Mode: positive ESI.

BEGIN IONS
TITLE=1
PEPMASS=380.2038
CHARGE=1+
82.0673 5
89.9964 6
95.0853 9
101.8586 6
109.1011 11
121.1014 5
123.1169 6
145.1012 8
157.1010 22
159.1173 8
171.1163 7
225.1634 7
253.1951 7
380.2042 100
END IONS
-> Small ions: 171.1163 C13H15+, 159.1173 C12H15+, 157.1010 C12H13+, 145.1012 C11H13+, 123.1169 C9H15+, 121.1014 C9H13+, 109.1011 C8H13+, 95.0853 C7H11+. Ranked ion formulas (unconfirmed): C24H30NOS+ (81% of fragment height); C18H31NNaO6+ (73% of fragment height). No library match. Elutes at 238 s.

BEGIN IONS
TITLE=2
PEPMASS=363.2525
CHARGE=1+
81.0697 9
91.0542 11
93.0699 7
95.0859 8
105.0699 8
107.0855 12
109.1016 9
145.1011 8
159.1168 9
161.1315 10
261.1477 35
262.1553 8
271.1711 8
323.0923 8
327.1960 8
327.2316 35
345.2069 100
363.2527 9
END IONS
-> Ion formula probably C22H35O4+. Elutes at 242 s.

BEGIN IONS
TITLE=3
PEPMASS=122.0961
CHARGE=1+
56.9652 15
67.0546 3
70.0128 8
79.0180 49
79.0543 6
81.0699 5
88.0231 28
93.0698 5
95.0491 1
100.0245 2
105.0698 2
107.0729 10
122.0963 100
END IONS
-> Ion C8H12N+, likely [M+H]+ of C8H11N; structure open. Elutes at 246 s.

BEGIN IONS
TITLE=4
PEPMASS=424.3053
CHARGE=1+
93.0700 8 C7H9+
95.0855 18 C7H11+
99.0440 8 C5H7O2+
121.1013 10 C9H13+
131.0861 9 C10H11+
133.1009 7 C10H13+
145.1012 7 C11H13+
157.1017 8 C12H13+
173.1326 9 C13H17+
181.1227 7 C11H17O2+
185.1327 7 C14H17+
197.1321 9 C15H17+
211.1486 7 C16H19+
271.1685 9
335.2369 19 C24H31O+ (loss of H11NO4)
353.2484 100 C24H33O2+ (loss of H9NO3)
371.2568 58 C24H35O3+ (loss of 2 H2O + NH3)
389.2668 29
END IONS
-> Likely CC(CCC(=O)O)C1CCC2C3C(=O)C(O)C4CC(O)CCC4(C)C3CCC12C or a close isomer (C24H38O5, [M+NH4]+). Class: Steroids and steroid derivatives. Elutes at 242 s.

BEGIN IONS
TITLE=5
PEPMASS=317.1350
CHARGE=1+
81.0699 3 C6H9+
95.0854 3 C7H11+
107.0856 3 C8H11+
109.1010 4 C8H13+
119.0854 2 C9H11+
121.1012 2 C9H13+
133.1008 4 C10H13+
135.1163 3 C10H15+
147.1168 3 C11H15+
159.1168 2 C12H15+
215.1431 3 C15H19O+
253.1951 3
271.2051 6
299.1248 47 C16H20NaO4+ (loss of H2O)
299.1999 3
299.2358 2
300.1287 5
317.1357 100 C16H22NaO5+ precursor
END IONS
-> Ion C16H22NaO5+, likely [M+Na]+ of C16H22O5; structure open. Elutes at 249 s.

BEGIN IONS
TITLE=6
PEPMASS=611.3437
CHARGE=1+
180.1017 100 C10H14NO2+
181.1057 24
218.0242 6
219.9166 6
287.1374 9
301.1546 6 C17H21N2O3+
303.1697 77 C17H23N2O3+
304.1709 9
319.1634 14
321.7121 6
343.1653 9 C19H23N2O4+
344.1717 11 C19H24N2O4+•
468.2494 10 C26H34N3O5+
556.4833 7
END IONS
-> Ion C33H47N4O7+, likely [M+H]+ of C33H46N4O7; structure open. A better scan would help confirm this. Elutes at 248 s.

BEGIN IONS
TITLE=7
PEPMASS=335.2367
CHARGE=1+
81.0701 7 C6H9+
91.0543 20 C7H7+
95.0855 15 C7H11+
107.0857 12 C8H11+
109.1013 7 C8H13+
119.0854 11 C9H11+
121.1015 6 C9H13+
133.1011 5 C10H13+
157.1009 6 C12H13+
159.1170 17 C12H15+
169.1014 5 C13H13+
199.1482 11 C15H19+
209.1324 24 C16H17+
211.1486 7 C16H19+
213.1638 7 C16H21+
223.1484 6 C17H19+
317.2278 32
335.2365 100 C24H31O+ precursor
END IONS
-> Ion formula probably C24H31O+. Elutes at 236 s.

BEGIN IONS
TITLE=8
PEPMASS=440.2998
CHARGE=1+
81.0701 7 C6H9+
107.0854 7 C8H11+
119.0854 9 C9H11+
209.1326 32 C16H17+
223.1478 11 C17H19+
227.1432 19 C16H19O+
245.1531 9
285.1846 15
293.1890 8 C21H25O+
311.1997 7 C21H27O2+
315.2107 25
333.2209 56
351.2317 100 C24H31O2+ (loss of H11NO4)
352.2334 11
369.2421 48 C24H33O3+ (loss of H9NO3)
387.2527 70 C24H35O4+ (loss of 2 H2O + NH3)
388.2555 8
405.2626 33 C24H37O5+ (loss of H2O + NH3)
END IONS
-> Ion C24H42NO6+, likely [M+NH4]+ of C24H38O6; structure open. Class: Steroids and steroid derivatives. Elutes at 241 s.
Ranked candidates for C24H38O6 [M+NH4]+: CC(CCC(=O)O)C1CCC2C3C(=O)C(O)C4CC(O)CCC4(C)C3CC(O)C12C (0.15); CC(CCC(=O)O)C1CCC2C3C(O)CC4CC(O)CCC4(C)C3C(=O)C(O)C12C (0.11); CC(CCC(=O)O)C1CCC2C3C(O)CC4CC(=O)C(O)CC4(C)C3CC(O)C12C (0.05); none of these (0.69)

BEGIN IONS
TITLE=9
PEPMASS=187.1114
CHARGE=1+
74.0965 4
81.0701 2 C6H9+
83.0856 4 C6H11+
88.0217 22
95.0853 2 C7H11+ (loss of C6H4O)
105.0701 2 C8H9+ (loss of C5H6O)
129.0699 2 C10H9+ (loss of C3H6O)
131.0856 11 C10H11+ (loss of C3H4O)
141.0694 2 C11H9+ (loss of C2H6O)
143.0854 2 C11H11+ (loss of C2H4O)
144.0930 2
145.1014 14 C11H13+ (loss of C2H2O)
159.0808 4 C11H11O+ (loss of C2H4)
159.1164 22 C12H15+ (loss of CO)
163.1150 2
169.1010 7 C13H13+ (loss of H2O)
172.0882 12 C12H12O+•
187.1117 100 C13H15O+ precursor
END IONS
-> Ion formula probably C13H15O+. Elutes at 239 s.

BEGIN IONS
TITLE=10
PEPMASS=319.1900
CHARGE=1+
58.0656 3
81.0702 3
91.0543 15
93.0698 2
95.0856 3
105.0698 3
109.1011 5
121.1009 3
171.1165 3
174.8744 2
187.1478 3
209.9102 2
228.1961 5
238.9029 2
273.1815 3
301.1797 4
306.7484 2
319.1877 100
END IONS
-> Mass differences fit H2O to 301.1797, C5H8O4 to 187.1478. Small ions: 171.1165 C13H15+, 121.1009 C9H13+, 109.1011 C8H13+, 105.0698 C8H9+, 95.0856 C7H11+, 93.0698 C7H9+, 91.0543 C7H7+, 81.0702 C6H9+, 58.0656 C3H8N+. Possible markers: 91.0543 (benzyl or tropylium). No formula scored well. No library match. Elutes at 246 s.

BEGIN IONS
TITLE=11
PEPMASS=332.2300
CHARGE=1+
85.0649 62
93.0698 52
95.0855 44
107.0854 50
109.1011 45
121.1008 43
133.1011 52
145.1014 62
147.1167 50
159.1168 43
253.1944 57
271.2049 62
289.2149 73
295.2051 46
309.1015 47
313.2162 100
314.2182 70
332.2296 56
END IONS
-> Small ions: 147.1167 C11H15+, 133.1011 C10H13+, 121.1008 C9H13+, 109.1011 C8H13+, 107.0854 C8H11+, 95.0855 C7H11+, 93.0698 C7H9+, 85.0649 C5H9O+. No formula scored well. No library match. Elutes at 245 s.

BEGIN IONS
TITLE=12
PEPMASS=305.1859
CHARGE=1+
81.0700 10 C6H9+
83.0857 4
95.0855 3
105.0698 3
122.0963 43 C8H12N+
124.0756 9 C7H10NO+
126.0912 7 C7H12NO+
134.0961 4 C9H12N+
162.0913 34 C10H12NO+
164.1069 11 C10H14NO+
180.1018 51 C10H14NO2+
181.1048 3
182.1175 100 C10H16NO2+
183.1208 4
245.1647 50 C15H21N2O+ (loss of C2H4O2)
246.1678 3
287.1753 17 C17H23N2O2+ (loss of H2O)
305.1855 39 C17H25N2O3+ precursor
END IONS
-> Ion formula probably C17H25N2O3+. A better scan would help confirm this. Elutes at 237 s.

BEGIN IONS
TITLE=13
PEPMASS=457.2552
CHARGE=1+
95.0859 2 C7H11+
107.0855 1
121.1009 1
123.1169 2 C9H15+
125.0958 1
127.0363 1
137.9165 1
149.0967 1
159.1167 1
165.0897 1
166.0863 1
226.2719 1
285.6948 1
382.0077 1
439.2458 30 C25H36NaO5+ (loss of H2O)
440.2475 4
451.4283 1
457.2557 100 C25H38NaO6+ precursor
END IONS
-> Ion C25H38NaO6+, likely [M+Na]+ of C25H38O6; structure open. Elutes at 250 s.

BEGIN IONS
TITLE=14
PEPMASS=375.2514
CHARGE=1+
81.0701 15 C6H9+
95.0851 21 C7H11+
105.0695 16 C8H9+
107.0855 19 C8H11+
133.1015 12 C10H13+
147.1168 12 C11H15+
155.0862 12 C12H11+
161.1325 11 C12H17+
170.9447 11
183.8382 11
236.9178 12
356.2664 46
357.2035 24
357.2427 52 C23H33O3+ (loss of H2O)
357.2803 15
358.2430 13
375.2531 100 C23H35O4+ precursor
END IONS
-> Ion formula probably C23H35O4+. Elutes at 251 s.
Ranked candidates for C23H34O4 [M+H]+: CC12CCC(O)CC1CCC1C2CCC2(C)C3CCC12OC1OC(=O)CC13 (0.10); 21-acetoxypregnenolone, CC(=O)OCC(=O)C1CCC2C3CC=C4CC(O)CCC4(C)C3CCC12C (0.05); CC12CCC(O)(O)CC1CCC1C2CCC2(C)C(C3=CC(=O)OC3)CCC12 (0.04); none of these (0.81)

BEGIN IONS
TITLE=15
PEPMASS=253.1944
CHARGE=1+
81.0699 4 C6H9+
105.0700 5 C8H9+
107.0856 3 C8H11+
119.0853 4 C9H11+
135.1166 4 C10H15+
137.0597 31
143.0854 10 C11H11+
145.1014 5 C11H13+
157.1008 11 C12H13+ (loss of C7H12)
159.1170 9 C12H15+ (loss of C7H10)
169.1016 3 C13H13+ (loss of C6H12)
171.1167 9 C13H15+ (loss of C6H10)
183.1166 4 C14H15+ (loss of C5H10)
197.1327 9 C15H17+ (loss of C4H8)
210.1084 4
211.1475 4 C16H19+ (loss of C3H6)
235.1328 3
253.1951 100 C19H25+ precursor
END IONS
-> Ion formula probably C19H25+. Possibly formed in the source. Elutes at 242 s.

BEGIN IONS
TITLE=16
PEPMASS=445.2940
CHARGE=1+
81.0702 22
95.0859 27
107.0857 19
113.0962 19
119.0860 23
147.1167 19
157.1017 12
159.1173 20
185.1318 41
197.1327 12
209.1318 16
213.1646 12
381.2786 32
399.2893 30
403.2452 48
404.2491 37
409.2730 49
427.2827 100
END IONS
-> Mass differences fit H2O to 427.2827, 2 H2O to 409.2730, CH2O2 to 399.2893, CH2O2 + H2O to 381.2786. Small ions: 159.1173 C12H15+, 157.1017 C12H13+, 147.1167 C11H15+, 119.0860 C9H11+, 113.0962 C7H13O+, 107.0857 C8H11+, 95.0859 C7H11+, 81.0702 C6H9+. No formula scored well. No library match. Elutes at 249 s.

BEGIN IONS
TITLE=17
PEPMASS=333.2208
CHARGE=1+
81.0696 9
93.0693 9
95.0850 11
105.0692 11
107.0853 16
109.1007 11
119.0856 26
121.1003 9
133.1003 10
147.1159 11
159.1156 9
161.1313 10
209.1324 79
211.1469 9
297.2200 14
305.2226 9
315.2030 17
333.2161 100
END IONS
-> Ranked ion formulas (unconfirmed): C24H29O+ (52% of fragment height). If C24H29O+: assigned ions: 209.1324 C16H17+, 147.1159 C11H15+, 133.1003 C10H13+, 121.1003 C9H13+, 119.0856 C9H11+, 109.1007 C8H13+, 107.0853 C8H11+, 105.0692 C8H9+, 95.0850 C7H11+, 93.0693 C7H9+, 81.0696 C6H9+. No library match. Elutes at 242 s.

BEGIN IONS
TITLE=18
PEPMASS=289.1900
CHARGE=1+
69.0702 7 C5H9+
81.0702 7 C6H9+
83.0855 11 C6H11+
90.9767 16
95.0856 18 C7H11+
97.0646 12 C6H9O+
105.0701 7 C8H9+
122.0964 85 C8H12N+
126.0914 14 C7H12NO+
133.1014 7 C10H13+
164.1072 17 C10H14NO+
188.0704 19 C11H10NO2+
243.1745 7
247.1803 100 C15H23N2O+ (loss of C2H2O)
252.2312 32
270.2428 37
271.2039 7
271.2461 12
END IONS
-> The ion is C17H25N2O2+. A better scan would help confirm this. Elutes at 246 s.

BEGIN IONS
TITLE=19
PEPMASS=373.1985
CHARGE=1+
95.0857 8 C7H11+
105.0699 11 C8H9+
107.0856 15 C8H11+
119.0855 10 C9H11+
121.1010 10 C9H13+
133.1012 9 C10H13+
145.1011 11 C11H13+
147.1168 13 C11H15+
159.1169 13 C12H15+
161.1325 9 C12H17+
199.1479 14 C15H19+
213.1643 11 C16H21+
247.1683 11 C16H23O2+
261.1849 15 C17H25O2+
277.1428 10 C16H21O4+ (loss of C4H9NaO)
354.2502 9
355.2629 58
373.1976 100 C20H30NaO5+ precursor
END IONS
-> Ion C20H30NaO5+, likely [M+Na]+ of C20H30O5; structure open. Elutes at 240 s.

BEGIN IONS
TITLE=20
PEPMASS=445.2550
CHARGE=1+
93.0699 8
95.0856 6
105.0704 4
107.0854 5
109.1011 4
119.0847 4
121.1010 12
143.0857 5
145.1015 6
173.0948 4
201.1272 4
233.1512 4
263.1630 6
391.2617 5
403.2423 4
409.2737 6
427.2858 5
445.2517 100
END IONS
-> Small ions: 145.1015 C11H13+, 143.0857 C11H11+, 121.1010 C9H13+, 109.1011 C8H13+, 107.0854 C8H11+, 105.0704 C8H9+, 95.0856 C7H11+, 93.0699 C7H9+. No formula scored well. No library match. Elutes at 247 s.

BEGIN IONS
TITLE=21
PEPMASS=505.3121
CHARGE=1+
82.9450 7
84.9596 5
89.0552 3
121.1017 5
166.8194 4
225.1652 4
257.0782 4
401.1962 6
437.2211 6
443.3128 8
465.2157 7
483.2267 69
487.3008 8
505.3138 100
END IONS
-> Ion formula probably C27H46NaO7+. A better scan would help confirm this. Elutes at 241 s.

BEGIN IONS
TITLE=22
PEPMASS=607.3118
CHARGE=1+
124.0756 8 C7H10NO+
164.0707 3
180.1018 100 C10H14NO2+
181.1049 3
182.0809 3
301.1540 17 C17H21N2O3+
303.1696 36 C17H23N2O3+
304.1733 2
315.1336 2
END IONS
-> Ion formula probably C33H43N4O7+. Elutes at 244 s.

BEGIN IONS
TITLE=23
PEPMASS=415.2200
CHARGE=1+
81.0699 5 C6H9+
83.0856 2
93.0697 4 C7H9+
95.0857 3
108.0807 15 C7H10N+
109.1011 3
123.0440 17 C7H7O2+
147.1166 2
150.0912 14 C9H12NO+
157.1009 3
166.0861 3
168.1019 100 C9H14NO2+
275.1754 9 C16H23N2O2+
290.1378 6 C16H20NO4+
293.1859 26 C16H25N2O3+
375.2501 6
379.2991 2
397.3112 9
END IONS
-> Ion formula probably C23H31N2O5+. Elutes at 247 s.

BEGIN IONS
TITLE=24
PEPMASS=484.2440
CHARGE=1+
81.0702 6 C6H9+
93.0697 3
105.0701 5 C8H9+
107.0856 4
109.1013 7 C8H13+
120.9701 3
121.1012 4 C9H13+
166.0859 5 C9H12NO2+
180.1020 20 C10H14NO2+
194.0811 5 C10H12NO3+
249.1636 4 C19H21+
267.1730 4
331.1655 20 C18H23N2O4+
359.1602 100 C19H23N2O5+
360.1630 7
395.2937 6
413.3041 14
431.3108 4
END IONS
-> Ion C26H34N3O6+, likely [M+H]+ of C26H33N3O6; structure open. Elutes at 252 s.

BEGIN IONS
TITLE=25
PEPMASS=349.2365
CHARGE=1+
85.0648 47 C5H9O+
95.0854 31 C7H11+
105.0699 26 C8H9+
107.0854 40 C8H11+
119.0855 34 C9H11+
133.1010 26 C10H13+
145.1010 35 C11H13+
147.1166 61 C11H15+
159.1168 32 C12H15+
173.1324 32 C13H17+
253.1949 40 C19H25+ (loss of C2H8O4)
271.2056 45 C19H27O+ (loss of C2H6O3)
287.2005 30 C19H27O2+ (loss of C2H6O2)
289.2155 31 C19H29O2+ (loss of C2H4O2)
295.2048 56 C21H27O+ (loss of 3 H2O)
313.2155 100 C21H29O2+ (loss of 2 H2O)
331.2263 98 C21H31O3+ (loss of H2O)
349.2379 84 C21H33O4+ precursor
END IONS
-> [M+H]+ of C21H32O4; a weak lead is Alfadolone, CC12CC(=O)C3C(CCC4CC(O)CCC43C)C1CCC2C(=O)CO or something close to it. Elutes at 255 s.
Ranked candidates for C21H32O4 [M+H]+: Alfadolone, CC12CC(=O)C3C(CCC4CC(O)CCC43C)C1CCC2C(=O)CO (0.45); CC(=O)C1(O)CCC2C3CCC4CC(O)CCC4(C)C3C(=O)CC21C (0.20); CC(=O)C1CCC2C3CCC4CC(O)C(O)CC4(C)C3C(=O)CC12C (0.07); none of these (0.28)

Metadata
Organism: Rattus norvegicus
MS platform: Q Exactive
Preparation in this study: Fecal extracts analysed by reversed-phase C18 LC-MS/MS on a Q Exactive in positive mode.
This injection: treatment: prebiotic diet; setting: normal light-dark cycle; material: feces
Project: ONR Primary - Rat - fecal
